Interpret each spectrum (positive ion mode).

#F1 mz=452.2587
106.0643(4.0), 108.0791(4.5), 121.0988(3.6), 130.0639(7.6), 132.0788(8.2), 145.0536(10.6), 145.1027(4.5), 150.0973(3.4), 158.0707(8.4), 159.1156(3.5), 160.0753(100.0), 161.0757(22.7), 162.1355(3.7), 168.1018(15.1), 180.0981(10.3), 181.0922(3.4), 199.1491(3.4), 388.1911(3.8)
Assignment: Tentative composition C26H34N3O4+. A better scan would help confirm this. Retention time: 4.7 min.
Peaks:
  108.0791 C7H10N+
  130.0639 C9H8N+
  145.1027 C11H13+
  158.0707 C9H8N3+
  160.0753 C10H10NO+
  168.1018 C9H14NO2+
  180.0981 C5H14N3O4+

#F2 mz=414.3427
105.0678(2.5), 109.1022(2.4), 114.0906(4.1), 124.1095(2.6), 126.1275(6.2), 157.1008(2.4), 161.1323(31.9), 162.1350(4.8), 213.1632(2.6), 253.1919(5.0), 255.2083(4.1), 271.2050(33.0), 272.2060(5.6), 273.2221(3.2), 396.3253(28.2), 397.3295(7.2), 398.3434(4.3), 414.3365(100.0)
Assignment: [M+H]+ of C27H43NO2; best candidate, uncertain: Solasodine, CC1CCC2(NC1)OC1CC3C4CC=C5CC(O)CCC5(C)C4CCC3(C)C1C2C. Class: Steroids and steroid derivatives. Retention time: 4.7 min.
Peaks:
  109.1022 C8H13+
  114.0906 C6H12NO+
  126.1275 C8H16N+
  157.1008 C12H13+
  161.1323 C12H17+
  213.1632 C16H21+
  253.1919 C19H25+
  255.2083 C19H27+
  271.2050 C19H27O+
  273.2221 C19H29O+
  396.3253 C27H42NO+ (H2O lost)
  414.3365 C27H44NO2+ (precursor)
Ranked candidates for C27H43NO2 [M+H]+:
  Solasodine, CC1CCC2(NC1)OC1CC3C4CC=C5CC(O)CCC5(C)C4CCC3(C)C1C2C (0.59)
  CC1CCC2(NC1)OC1CC3C4CCC5CCC=C(O)C5(C)C4CCC3(C)C1C2C (0.06)
  none of these (0.35)

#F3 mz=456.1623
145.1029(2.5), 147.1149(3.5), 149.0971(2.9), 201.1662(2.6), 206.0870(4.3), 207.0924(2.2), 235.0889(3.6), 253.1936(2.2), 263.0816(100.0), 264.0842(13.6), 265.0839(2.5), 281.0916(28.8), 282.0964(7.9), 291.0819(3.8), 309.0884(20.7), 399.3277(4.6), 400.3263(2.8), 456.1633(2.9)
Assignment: Ion C26H22N3O5+, likely [M+H]+ of C26H21N3O5; structure open. Retention time: 4.9 min.
Peaks:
  263.0816 C16H11N2O2+
  281.0916 C16H13N2O3+
Ranked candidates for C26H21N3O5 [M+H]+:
  O=C(NC(Cc1ccccc1)C(=O)O)c1cc2c([nH]c3ccccc32)c(-c2ccc(CO)o2)n1 (in silico) (0.21)
  none of these (0.79)

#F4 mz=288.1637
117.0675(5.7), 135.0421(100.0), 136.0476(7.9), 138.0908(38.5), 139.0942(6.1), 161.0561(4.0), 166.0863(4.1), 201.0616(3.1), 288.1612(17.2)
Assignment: [M+H]+ of C17H21NO3; best candidate, uncertain: Piperanine, O=C(C=CCCc1ccc2c(c1)OCO2)N1CCCCC1. Class: Benzodioxoles. Retention time: 5.1 min.
Peaks:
  135.0421 C8H7O2+
  138.0908 C8H12NO+
  166.0863 C9H12NO2+
  288.1612 C17H22NO3+ (precursor)
Ranked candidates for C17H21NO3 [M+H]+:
  Piperanine, O=C(C=CCCc1ccc2c(c1)OCO2)N1CCCCC1 (0.69)
  none of these (0.31)

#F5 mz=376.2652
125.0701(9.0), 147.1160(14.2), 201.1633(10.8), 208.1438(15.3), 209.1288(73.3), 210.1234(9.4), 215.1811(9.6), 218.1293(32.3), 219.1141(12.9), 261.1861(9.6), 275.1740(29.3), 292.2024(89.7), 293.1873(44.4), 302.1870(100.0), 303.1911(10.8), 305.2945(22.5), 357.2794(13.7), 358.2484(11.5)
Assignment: Tentatively CC(C)(C)C(=O)Nc1cc(NC(=O)C(C)(C)C)cc(NC(=O)C(C)(C)C)c1 or a related isomer (C21H33N3O3, [M+H]+). Class: Benzene and substituted derivatives. Retention time: 5.3 min.
Peaks:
  125.0701 C6H9N2O+
  147.1160 C11H15+
  201.1633 C15H21+
  208.1438 C11H18N3O+
  209.1288 C11H17N2O2+
  210.1234 C10H16N3O2+
  215.1811 C16H23+
  218.1293 C12H16N3O+
  219.1141 C12H15N2O2+
  261.1861 C17H25O2+
  275.1740 C16H23N2O2+
  302.1870 C17H24N3O2+ (C4H10O lost)
  358.2484 C21H32N3O2+ (H2O lost)
Ranked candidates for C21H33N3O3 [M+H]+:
  CC(C)(C)C(=O)Nc1cc(NC(=O)C(C)(C)C)cc(NC(=O)C(C)(C)C)c1 (0.39)
  none of these (0.61)

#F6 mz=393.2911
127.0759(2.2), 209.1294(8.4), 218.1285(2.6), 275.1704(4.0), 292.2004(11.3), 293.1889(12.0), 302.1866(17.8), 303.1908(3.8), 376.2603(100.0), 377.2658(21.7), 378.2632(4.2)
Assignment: Tentatively CC(C)(C)C(=O)Nc1cc(NC(=O)C(C)(C)C)cc(NC(=O)C(C)(C)C)c1 or a related isomer (C21H33N3O3, [M+NH4]+). Class: Benzene and substituted derivatives. Retention time: 5.3 min.
Peaks:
  209.1294 C11H17N2O2+
  292.2004 C16H26N3O2+
  376.2603 C21H34N3O3+ (NH3 lost)
Ranked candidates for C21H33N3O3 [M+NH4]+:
  CC(C)(C)C(=O)Nc1cc(NC(=O)C(C)(C)C)cc(NC(=O)C(C)(C)C)c1 (0.39)
  N-[3,5-bis(2-methylbutanoylamino)phenyl]-2-methylbutanamide, CCC(C)C(=O)Nc1cc(NC(=O)C(C)CC)cc(NC(=O)C(C)CC)c1 (0.05)
  none of these (0.56)

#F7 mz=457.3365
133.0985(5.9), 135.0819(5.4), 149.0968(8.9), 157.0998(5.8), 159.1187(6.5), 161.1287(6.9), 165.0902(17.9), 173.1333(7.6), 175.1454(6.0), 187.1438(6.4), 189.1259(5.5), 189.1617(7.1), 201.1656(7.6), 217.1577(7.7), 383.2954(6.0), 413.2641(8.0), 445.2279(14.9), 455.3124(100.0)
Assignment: Tentative composition C29H45O4+. A better scan would help confirm this. Retention time: 5.6 min.

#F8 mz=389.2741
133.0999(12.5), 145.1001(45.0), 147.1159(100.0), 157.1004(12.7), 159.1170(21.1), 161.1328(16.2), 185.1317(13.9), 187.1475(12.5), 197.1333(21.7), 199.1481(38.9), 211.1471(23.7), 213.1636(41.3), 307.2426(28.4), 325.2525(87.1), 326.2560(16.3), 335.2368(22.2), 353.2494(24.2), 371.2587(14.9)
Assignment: Tentatively 3,12-Diketocholanic acid, CC(CCC(=O)O)C1CCC2C3CCC4CC(=O)CCC4(C)C3CC(=O)C12C or a related isomer (C24H36O4, [M+H]+). Class: Steroids and steroid derivatives. Retention time: 5.6 min.
Peaks:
  133.0999 C10H13+
  145.1001 C11H13+
  147.1159 C11H15+
  157.1004 C12H13+
  159.1170 C12H15+
  161.1328 C12H17+
  185.1317 C14H17+
  187.1475 C14H19+
  197.1333 C15H17+
  199.1481 C15H19+
  211.1471 C16H19+
  213.1636 C16H21+
  307.2426 C23H31+ (CH6O4 lost)
  325.2525 C23H33O+ (CH2O2 + H2O lost)
  335.2368 C24H31O+ (3 H2O lost)
  353.2494 C24H33O2+ (2 H2O lost)
  371.2587 C24H35O3+ (H2O lost)
Ranked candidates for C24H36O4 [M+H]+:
  3,12-Diketocholanic acid, CC(CCC(=O)O)C1CCC2C3CCC4CC(=O)CCC4(C)C3CC(=O)C12C (0.41)
  7,12-Dioxo-5beta-cholan-24-oic acid, CC(CCC(=O)O)C1CCC2C3C(=O)CC4CCCCC4(C)C3CC(=O)C12C (0.03)
  none of these (0.56)

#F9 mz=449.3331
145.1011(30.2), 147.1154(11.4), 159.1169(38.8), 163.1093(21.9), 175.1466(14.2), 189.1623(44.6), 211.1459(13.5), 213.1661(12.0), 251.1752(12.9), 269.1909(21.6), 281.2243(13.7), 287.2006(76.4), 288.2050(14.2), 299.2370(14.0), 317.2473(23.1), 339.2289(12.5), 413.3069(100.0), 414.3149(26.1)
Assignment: Ion C27H45O5+, likely [M+H]+ of C27H44O5; structure open. Retention time: 5.8 min.
Peaks:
  145.1011 C11H13+
  147.1154 C11H15+
  159.1169 C12H15+
  175.1466 C13H19+
  189.1623 C14H21+
  211.1459 C16H19+
  213.1661 C16H21+
  287.2006 C19H27O2+
  299.2370 C21H31O+
  317.2473 C21H33O2+
  413.3069 C27H41O3+ (2 H2O lost)

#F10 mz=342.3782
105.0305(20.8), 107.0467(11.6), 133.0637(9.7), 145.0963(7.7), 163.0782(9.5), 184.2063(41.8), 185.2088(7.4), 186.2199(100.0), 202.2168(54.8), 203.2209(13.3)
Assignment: Ion C22H48NO+, likely [M]+ of C22H48NO; structure open. Retention time: 5.9 min.
Peaks:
  184.2063 C12H26N+
  186.2199 C12H28N+
  202.2168 C12H28NO+
Ranked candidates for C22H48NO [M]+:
  CCCCCCCCCC[N+](C)(C)CCCCCCCCCCO (in silico) (0.21)
  none of these (0.79)

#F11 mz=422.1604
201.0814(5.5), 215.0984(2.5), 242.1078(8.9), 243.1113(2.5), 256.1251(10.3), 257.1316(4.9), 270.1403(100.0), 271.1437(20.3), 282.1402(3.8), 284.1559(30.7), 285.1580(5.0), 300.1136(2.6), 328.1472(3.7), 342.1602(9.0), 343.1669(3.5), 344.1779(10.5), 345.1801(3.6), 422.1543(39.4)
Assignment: Tentatively CC(C)c1nc(N(C)S(C)(=O)=O)nc(-c2ccc(F)cc2)c1C=CC1OCCO1 or a related isomer (C20H24FN3O4S, [M+H]+). Retention time: 6.0 min.
Peaks:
  201.0814 C12H10FN2+
  242.1078 C14H13FN3+
  344.1779 C19H23FN3O2+ (CH2O2S lost)
  422.1543 C20H25FN3O4S+ (precursor)

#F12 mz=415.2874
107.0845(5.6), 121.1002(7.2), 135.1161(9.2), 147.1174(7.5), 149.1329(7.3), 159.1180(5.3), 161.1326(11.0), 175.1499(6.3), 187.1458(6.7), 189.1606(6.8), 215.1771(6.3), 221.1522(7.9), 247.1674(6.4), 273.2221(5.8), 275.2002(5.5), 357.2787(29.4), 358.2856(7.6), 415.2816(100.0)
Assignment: Tentative composition C26H39O4+. Possibly formed in the source. Retention time: 6.0 min.
Peaks:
  107.0845 C8H11+
  121.1002 C9H13+
  135.1161 C10H15+
  147.1174 C11H15+
  149.1329 C11H17+
  159.1180 C12H15+
  161.1326 C12H17+
  175.1499 C13H19+
  187.1458 C14H19+
  215.1771 C16H23+
  221.1522 C14H21O2+
  247.1674 C16H23O2+
  273.2221 C19H29O+
  275.2002 C18H27O2+
  357.2787 C24H37O2+ (C2H2O2 lost)
  415.2816 C26H39O4+ (precursor)

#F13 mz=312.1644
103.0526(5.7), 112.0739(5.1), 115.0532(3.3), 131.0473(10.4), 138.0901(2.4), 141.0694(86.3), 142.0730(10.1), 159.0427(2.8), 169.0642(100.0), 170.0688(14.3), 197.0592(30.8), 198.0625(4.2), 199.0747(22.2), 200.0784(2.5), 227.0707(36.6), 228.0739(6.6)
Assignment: Tentative composition C16H26NO3S+. Retention time: 6.1 min.
Peaks:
  103.0526 C8H7+
  112.0739 C6H10NO+
  131.0473 C9H7O+
  141.0694 C11H9+
  169.0642 C12H9O+

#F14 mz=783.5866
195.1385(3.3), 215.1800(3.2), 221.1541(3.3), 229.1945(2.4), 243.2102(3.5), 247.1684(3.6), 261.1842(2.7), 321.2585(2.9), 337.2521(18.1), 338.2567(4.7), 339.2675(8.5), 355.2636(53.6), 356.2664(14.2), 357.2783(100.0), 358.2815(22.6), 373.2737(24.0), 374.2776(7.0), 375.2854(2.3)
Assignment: Tentatively CC(CCC(=O)O)C1CCC2C3C(O)CC4CC(OC(=O)CCC(C)C5CCC6C7C(O)CC8CC(O)CCC8(C)C7CC(O)C56C)CCC4(C)C3CCC12C or a related isomer (C48H78O8, [M+H]+). Retention time: 6.1 min.
Peaks:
  337.2521 C24H33O+
  339.2675 C24H35O+
  355.2636 C24H35O2+
  357.2783 C24H37O2+
  373.2737 C24H37O3+
Ranked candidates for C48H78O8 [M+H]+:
  CC(CCC(=O)O)C1CCC2C3C(O)CC4CC(OC(=O)CCC(C)C5CCC6C7C(O)CC8CC(O)CCC8(C)C7CC(O)C56C)CCC4(C)C3CCC12C (0.34)
  CC(CCC(=O)OC1CCC2(C)C(C1)CC(O)C1C2CC(O)C2(C)C(C(C)CCC(=O)O)CCC12)C1CCC2C3CCC4CC(O)CCC4(C)C3CC(O)C12C (0.10)
  CC(CCC(=O)OC1CCC2(C)C(C1)CC(O)C1C2CC(O)C2(C)C(C(C)CCC(=O)O)CCC12)C1CCC2C3C(O)CC4CC(O)CCC4(C)C3CCC12C (0.07)
  none of these (0.49)

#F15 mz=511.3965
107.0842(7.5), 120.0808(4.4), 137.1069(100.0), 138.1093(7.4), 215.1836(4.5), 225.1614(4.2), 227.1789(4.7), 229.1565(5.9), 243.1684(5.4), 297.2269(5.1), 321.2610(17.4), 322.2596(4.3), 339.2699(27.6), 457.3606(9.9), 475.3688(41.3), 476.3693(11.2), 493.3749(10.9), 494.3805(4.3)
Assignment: Tentatively CC(CCC(=O)NCCNc1ccccc1)C1CCC2C3CCC4CC(O)CCC4(C)C3CC(O)C12C or a related isomer (C32H50N2O3, [M+H]+). Class: Steroids and steroid derivatives. Retention time: 6.2 min.
Peaks:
  107.0842 C8H11+
  120.0808 C8H10N+
  137.1069 C8H13N2+
  227.1789 C17H23+
  243.1684 C12H23N2O3+
  321.2610 C24H33+
  339.2699 C24H35O+
  457.3606 C32H45N2+ (3 H2O lost)
  475.3688 C32H47N2O+ (2 H2O lost)
  493.3749 C32H49N2O2+ (H2O lost)

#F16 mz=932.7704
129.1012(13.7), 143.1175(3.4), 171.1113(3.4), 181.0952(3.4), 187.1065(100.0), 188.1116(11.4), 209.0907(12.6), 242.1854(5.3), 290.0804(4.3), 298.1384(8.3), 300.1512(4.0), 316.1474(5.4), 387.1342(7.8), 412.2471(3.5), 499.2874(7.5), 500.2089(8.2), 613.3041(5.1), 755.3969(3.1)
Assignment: Tentative composition C60H102NO6+. A better scan would help confirm this. Some main peaks are unassigned, so the spectrum may be mixed. Retention time: 6.3 min.

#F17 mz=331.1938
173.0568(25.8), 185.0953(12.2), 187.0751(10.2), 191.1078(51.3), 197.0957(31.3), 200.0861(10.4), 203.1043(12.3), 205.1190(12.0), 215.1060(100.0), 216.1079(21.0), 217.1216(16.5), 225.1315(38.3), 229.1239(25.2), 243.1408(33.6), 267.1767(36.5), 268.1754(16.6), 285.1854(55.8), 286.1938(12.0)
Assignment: [M+H]+ of C20H26O4; best candidate, uncertain: Carnosol, CC(C)c1cc2c(c(O)c1O)C13CCCC(C)(C)C1CC2OC3=O. Class: Prenol lipids. Retention time: 6.3 min.
Peaks:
  185.0953 C13H13O+
  187.0751 C12H11O2+
  191.1078 C12H15O2+
  197.0957 C14H13O+
  203.1043 C13H15O2+
  215.1060 C14H15O2+
  217.1216 C14H17O2+
  229.1239 C15H17O2+
  267.1767 C19H23O+ (CH2O2 + H2O lost)
  285.1854 C19H25O2+ (CH2O2 lost)
Ranked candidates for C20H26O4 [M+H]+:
  Carnosol, CC(C)c1cc2c(c(O)c1O)C13CCCC(C)(C)C1CC2OC3=O (0.62)
  CC(C)c1cc2c(c(O)c1O)C1C3CCC(C)(C)C1CC2OC3=O (0.05)
  CC(C)c1cc(O)c2c(c1O)C1CC3C(C)(C)CCCC23C(=O)O1 (0.04)
  CC(C)C1=CC(=O)C2=C(CCC3C(C)(C)CCCC23C(=O)O)C1=O (0.03)
  none of these (0.26)

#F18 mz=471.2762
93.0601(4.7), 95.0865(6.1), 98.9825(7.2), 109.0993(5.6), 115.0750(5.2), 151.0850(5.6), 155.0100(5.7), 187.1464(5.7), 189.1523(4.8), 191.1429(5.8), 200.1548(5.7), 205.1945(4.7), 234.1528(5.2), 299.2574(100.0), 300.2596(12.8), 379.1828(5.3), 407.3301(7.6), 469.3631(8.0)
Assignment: Probably LPG 15:0, C21H43O9P, as [M+H]+. Retention time: 6.3 min.
Peaks:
  95.0865 C7H11+
  98.9825 H4O4P+
  109.0993 C8H13+
  115.0750 C6H11O2+
  155.0100 C3H8O5P+
  187.1464 C14H19+
  191.1429 C13H19O+
  205.1945 C15H25+
  299.2574 C18H35O3+

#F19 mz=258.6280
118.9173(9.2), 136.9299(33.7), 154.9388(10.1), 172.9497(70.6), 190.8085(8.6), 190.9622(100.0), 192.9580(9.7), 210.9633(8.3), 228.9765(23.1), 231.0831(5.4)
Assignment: Likely inorganic or metal-containing ion. Retention time: 6.6 min.

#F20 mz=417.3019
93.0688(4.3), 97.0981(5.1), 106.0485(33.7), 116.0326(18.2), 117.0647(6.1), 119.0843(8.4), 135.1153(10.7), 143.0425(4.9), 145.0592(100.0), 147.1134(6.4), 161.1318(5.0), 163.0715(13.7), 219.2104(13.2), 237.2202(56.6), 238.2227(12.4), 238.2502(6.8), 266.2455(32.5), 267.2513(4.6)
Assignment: Ion C21H41N2O6+, likely [M+H]+ of C21H40N2O6; structure open. Retention time: 6.6 min.
Peaks:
  93.0688 C7H9+
  106.0485 C3H8NO3+
  116.0326 C4H6NO3+
  117.0647 C4H9N2O2+
  119.0843 C9H11+
  135.1153 C10H15+
  145.0592 C5H9N2O3+
  147.1134 C6H15N2O2+
  161.1318 C12H17+
  163.0715 C5H11N2O4+
  219.2104 C16H27+
  237.2202 C16H29O+
  238.2502 C16H32N+
  266.2455 C17H32NO+
Ranked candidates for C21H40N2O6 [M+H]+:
  CCCCCCCCCCCCCC(O)CC(=O)NCC(=O)NC(CO)C(=O)O (in silico) (0.15)
  CC(C)CCCCCCCCCCC(O)CC(=O)NCC(=O)NC(CO)C(=O)O (in silico) (0.06)
  none of these (0.79)

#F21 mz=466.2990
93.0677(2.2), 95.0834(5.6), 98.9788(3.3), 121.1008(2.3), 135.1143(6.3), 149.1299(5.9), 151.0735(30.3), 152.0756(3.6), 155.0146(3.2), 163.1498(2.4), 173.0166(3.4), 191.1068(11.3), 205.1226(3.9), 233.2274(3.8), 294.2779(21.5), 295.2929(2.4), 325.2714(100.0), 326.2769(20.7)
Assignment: A weak lead: LPE 17:1, C22H44NO7P, [M+H]+. Retention time: 6.8 min.
Peaks:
  151.0735 C9H11O2+
  191.1068 C12H15O2+
  294.2779 C19H36NO+
  325.2714 C20H37O3+

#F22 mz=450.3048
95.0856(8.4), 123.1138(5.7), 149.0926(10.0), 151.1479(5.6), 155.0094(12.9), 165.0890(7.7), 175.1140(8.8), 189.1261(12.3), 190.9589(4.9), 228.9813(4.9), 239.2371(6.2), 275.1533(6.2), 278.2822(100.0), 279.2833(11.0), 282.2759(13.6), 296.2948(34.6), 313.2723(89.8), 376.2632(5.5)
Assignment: Tentative composition C22H45NO6P+. Retention time: 7.0 min.
Peaks:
  95.0856 C7H11+
  151.1479 C11H19+
  155.0094 C3H8O5P+
  165.0890 C10H13O2+
  189.1261 C13H17O+
  239.2371 C16H31O+
  278.2822 C19H36N+
  282.2759 C18H36NO+
  296.2948 C19H38NO+
  313.2723 C19H37O3+
  376.2632 C19H39NO4P+ (C3H6O2 lost)

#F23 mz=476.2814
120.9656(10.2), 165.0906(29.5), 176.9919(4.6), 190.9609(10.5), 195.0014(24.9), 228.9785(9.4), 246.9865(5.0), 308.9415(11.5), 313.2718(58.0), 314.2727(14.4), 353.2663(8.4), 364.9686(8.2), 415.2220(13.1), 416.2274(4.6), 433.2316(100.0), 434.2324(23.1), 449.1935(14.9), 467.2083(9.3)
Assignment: A weak lead: LPE 16:0, C21H44NO7P, [M+Na]+. Retention time: 7.0 min.
Peaks:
  165.0906 C10H13O2+
  176.9919 C3H7NaO5P+
  313.2718 C19H37O3+
  353.2663 C19H38NaO4+
  415.2220 C19H37NaO6P+ (C2H7NO lost)
  433.2316 C19H39NaO7P+ (C2H5N lost)

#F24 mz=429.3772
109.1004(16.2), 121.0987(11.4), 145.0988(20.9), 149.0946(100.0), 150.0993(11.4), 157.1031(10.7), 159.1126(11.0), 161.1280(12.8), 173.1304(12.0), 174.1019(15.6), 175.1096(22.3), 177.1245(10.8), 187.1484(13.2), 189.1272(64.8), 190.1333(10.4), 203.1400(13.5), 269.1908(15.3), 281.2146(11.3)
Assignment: Tentative composition C29H49O2+. A better scan would help confirm this. Retention time: 7.0 min.
Peaks:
  109.1004 C8H13+
  149.0946 C10H13O+
  173.1304 C13H17+
  175.1096 C12H15O+
  187.1484 C14H19+
  189.1272 C13H17O+

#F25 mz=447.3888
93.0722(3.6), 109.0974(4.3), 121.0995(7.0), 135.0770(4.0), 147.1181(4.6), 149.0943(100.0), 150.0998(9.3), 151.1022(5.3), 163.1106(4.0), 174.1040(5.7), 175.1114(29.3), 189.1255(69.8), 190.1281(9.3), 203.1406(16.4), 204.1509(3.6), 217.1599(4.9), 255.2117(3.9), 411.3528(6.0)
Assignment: Ion C29H51O3+, likely [M+H]+ of C29H50O3; structure open. Class: Prenol lipids. Retention time: 7.1 min.
Peaks:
  121.0995 C9H13+
  147.1181 C11H15+
  149.0943 C10H13O+
  175.1114 C12H15O+
  189.1255 C13H17O+
  203.1406 C14H19O+
  217.1599 C15H21O+
Ranked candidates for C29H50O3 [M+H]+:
  Tocopherylquinone, CC1=C(C)C(=O)C(CCC(C)(O)CCCC(C)CCCC(C)CCCC(C)C)=C(C)C1=O (0.30)
  Cc1c(C)c2c(c(C)c1O)CCC(C)(CCCC(C)CCCC(C)CCCC(C)(C)O)O2 (0.08)
  Cc1c(C)c2c(c(C)c1O)CCC(C)(CCCC(C)CCCC(C)CCC(O)C(C)C)O2 (0.03)
  Cc1cc(C)c2c(c1C)OC(C)(CCCC(C)CCCC(C)(O)CCCC(C)(C)O)CC2 (in silico) (0.03)
  none of these (0.56)

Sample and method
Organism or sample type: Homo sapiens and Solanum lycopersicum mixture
Acquired on: maXis
Run details: material: mixture of human serum (NIST SRM 1950), human fecal extracts and tomato seedling extract; extract: 70/30 methanol/water, SPE Oasis HLB; serum percent: 25
Dataset: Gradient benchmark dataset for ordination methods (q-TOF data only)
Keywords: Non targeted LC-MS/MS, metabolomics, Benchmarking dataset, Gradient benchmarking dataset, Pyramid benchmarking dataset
